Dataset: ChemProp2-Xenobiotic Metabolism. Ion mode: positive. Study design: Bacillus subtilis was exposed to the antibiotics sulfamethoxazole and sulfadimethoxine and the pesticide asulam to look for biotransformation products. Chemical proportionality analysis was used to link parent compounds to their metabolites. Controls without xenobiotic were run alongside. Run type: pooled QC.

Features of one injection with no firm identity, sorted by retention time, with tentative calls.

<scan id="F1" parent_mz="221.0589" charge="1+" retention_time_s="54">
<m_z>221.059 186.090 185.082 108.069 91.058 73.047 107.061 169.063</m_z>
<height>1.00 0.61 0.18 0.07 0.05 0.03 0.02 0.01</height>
<assignment>"C10H10ClN4+ precursor" "C10H10N4+•" "C10H9N4+ loss of HCl" "C6H8N2+•" "" "" "" ""</assignment>
</scan>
Ion C10H10ClN4+, likely [M+H]+ of C10H9ClN4; structure open.
Structure candidates for C10H9ClN4 [M+H]+, most likely first: 0.22 4-N-(6-chloropyridazin-3-yl)benzene-1,4-diamine, Nc1ccc(Nc2ccc(Cl)nn2)cc1 | 0.03 Nc1ccc(Nc2nccc(Cl)n2)cc1 (in silico) | 0.75 none of these

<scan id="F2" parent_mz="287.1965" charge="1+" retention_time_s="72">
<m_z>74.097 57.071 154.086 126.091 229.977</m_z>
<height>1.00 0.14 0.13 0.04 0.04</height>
<assignment>"C4H12N+" "C4H9+" "C8H12NO2+" "C7H12NO+" ""</assignment>
</scan>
Ion C14H27N2O4+, likely [M+H]+ of C14H26N2O4; structure open. Class: Carboxylic acids and derivatives.

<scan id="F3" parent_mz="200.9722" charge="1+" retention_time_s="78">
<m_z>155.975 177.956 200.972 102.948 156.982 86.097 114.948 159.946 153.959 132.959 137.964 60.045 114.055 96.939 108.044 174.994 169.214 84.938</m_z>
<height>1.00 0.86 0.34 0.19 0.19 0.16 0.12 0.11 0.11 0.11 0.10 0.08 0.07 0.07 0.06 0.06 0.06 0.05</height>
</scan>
Likely inorganic or metal-containing ion.

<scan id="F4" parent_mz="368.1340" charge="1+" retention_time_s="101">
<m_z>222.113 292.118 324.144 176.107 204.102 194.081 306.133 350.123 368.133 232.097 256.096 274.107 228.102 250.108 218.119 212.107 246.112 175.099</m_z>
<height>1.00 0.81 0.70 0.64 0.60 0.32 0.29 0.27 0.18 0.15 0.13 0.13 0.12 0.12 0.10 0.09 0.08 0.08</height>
<assignment>"C12H16NO3+" "C15H18NO5+ loss of C2H4O3" "" "C11H14NO+" "C12H14NO2+" "C10H12NO3+" "" "C17H20NO7+ loss of H2O" "C17H22NO8+ precursor" "C13H14NO3+" "" "" "C14H14NO2+" "C13H16NO4+" "C13H16NO2+" "C14H14NO+" "C14H16NO3+" ""</assignment>
</scan>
Ion C17H22NO8+, likely [M+H]+ of C17H21NO8; structure open.

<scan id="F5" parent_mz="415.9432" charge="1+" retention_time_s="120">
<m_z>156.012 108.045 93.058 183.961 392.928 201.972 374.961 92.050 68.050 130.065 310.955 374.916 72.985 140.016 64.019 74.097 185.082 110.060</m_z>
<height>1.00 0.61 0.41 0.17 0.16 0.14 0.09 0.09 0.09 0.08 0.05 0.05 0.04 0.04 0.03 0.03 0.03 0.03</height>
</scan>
Small ions: 130.065 C9H8N+, 108.045 C6H6NO+, 92.050 C6H6N+.

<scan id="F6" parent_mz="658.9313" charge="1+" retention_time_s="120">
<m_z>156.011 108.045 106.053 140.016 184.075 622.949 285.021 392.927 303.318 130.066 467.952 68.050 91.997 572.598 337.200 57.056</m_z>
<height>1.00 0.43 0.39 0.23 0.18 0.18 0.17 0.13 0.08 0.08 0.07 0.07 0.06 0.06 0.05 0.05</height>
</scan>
Small ions: 130.066 C9H8N+, 108.045 C6H6NO+, 68.050 C4H6N+.

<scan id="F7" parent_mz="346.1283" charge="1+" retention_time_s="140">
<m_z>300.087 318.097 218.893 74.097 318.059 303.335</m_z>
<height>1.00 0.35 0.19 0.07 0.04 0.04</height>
<assignment>"C16H14NO5+ loss of C2H6O" "" "" "C4H12N+" "" ""</assignment>
</scan>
Ion formula probably C18H20NO6+.
Structure candidates for C18H19NO6 [M+H]+, most likely first: 0.12 CCOC(=O)c1cc(NC(=O)c2ccoc2C)cc(C(=O)OCC)c1 | 0.88 none of these

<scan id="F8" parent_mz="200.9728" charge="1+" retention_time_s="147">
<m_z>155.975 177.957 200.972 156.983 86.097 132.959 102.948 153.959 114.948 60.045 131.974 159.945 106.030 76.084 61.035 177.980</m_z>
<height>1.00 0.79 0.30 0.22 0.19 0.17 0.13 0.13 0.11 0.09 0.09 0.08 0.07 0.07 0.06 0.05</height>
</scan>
Likely inorganic or metal-containing ion.

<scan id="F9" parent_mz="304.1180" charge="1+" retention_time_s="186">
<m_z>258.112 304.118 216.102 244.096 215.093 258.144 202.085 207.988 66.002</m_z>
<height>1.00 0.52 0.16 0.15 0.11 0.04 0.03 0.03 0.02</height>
<assignment>"C15H16NO3+ loss of CH2O2" "C16H18NO5+ precursor" "C13H14NO2+ loss of C3H4O3" "C14H14NO3+ loss of C2H4O2" "" "" "" "" ""</assignment>
</scan>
Ion C16H18NO5+, likely [M+H]+ of C16H17NO5; structure open.

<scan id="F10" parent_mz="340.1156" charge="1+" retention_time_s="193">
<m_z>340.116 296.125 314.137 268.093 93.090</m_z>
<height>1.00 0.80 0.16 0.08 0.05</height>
<assignment>"C17H19NNaO5+ precursor" "C16H19NNaO3+ loss of CO2" "" "" ""</assignment>
</scan>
Ion C17H19NNaO5+, likely [M+Na]+ of C17H19NO5; structure open. This ion alone may not settle the call.

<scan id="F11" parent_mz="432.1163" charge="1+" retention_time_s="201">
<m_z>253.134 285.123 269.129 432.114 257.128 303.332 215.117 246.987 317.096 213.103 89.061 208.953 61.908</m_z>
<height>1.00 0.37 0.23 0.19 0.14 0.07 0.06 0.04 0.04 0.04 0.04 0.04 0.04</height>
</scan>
Unknown.

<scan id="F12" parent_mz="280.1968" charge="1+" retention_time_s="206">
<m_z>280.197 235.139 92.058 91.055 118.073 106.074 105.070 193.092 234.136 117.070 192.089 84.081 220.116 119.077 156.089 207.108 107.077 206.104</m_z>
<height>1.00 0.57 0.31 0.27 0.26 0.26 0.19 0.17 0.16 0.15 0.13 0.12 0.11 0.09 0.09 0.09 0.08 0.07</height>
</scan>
Neutral losses: C2H7N to 235.139.

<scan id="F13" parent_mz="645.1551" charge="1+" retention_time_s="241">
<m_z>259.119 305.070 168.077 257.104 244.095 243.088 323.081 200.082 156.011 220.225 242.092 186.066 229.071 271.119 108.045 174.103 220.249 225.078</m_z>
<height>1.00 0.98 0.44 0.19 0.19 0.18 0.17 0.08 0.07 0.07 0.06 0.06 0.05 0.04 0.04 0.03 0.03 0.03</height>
<assignment>"" "" "C7H10N3O2+" "" "" "" "" "" "C6H6NO2S+" "" "" "" "C10H13O6+" "" "" "" "" ""</assignment>
</scan>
Ion formula probably C26H29N8O8S2+.

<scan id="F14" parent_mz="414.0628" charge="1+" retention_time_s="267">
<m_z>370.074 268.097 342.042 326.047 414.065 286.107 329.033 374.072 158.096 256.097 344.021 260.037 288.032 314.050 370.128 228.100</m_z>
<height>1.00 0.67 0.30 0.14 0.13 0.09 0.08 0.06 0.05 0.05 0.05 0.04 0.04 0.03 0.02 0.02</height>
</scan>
Neutral losses: CO2 to 370.074. Small ions: 158.096 C11H12N+.

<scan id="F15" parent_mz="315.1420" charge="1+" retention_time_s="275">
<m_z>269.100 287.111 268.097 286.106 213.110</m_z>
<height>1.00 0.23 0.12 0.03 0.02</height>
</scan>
Neutral losses: C2H4 to 287.111, C2H6O to 269.100. Formula candidates: C13H24NaO7+ (69% of fragment height); C19H23O2S+ (62% of fragment height).

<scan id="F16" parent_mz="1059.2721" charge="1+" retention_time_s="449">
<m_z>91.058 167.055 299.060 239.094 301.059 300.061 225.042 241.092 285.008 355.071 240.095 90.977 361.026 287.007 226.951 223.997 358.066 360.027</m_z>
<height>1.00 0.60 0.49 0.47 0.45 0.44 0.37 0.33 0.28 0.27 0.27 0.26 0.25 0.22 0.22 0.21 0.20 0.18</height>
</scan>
Unassigned.
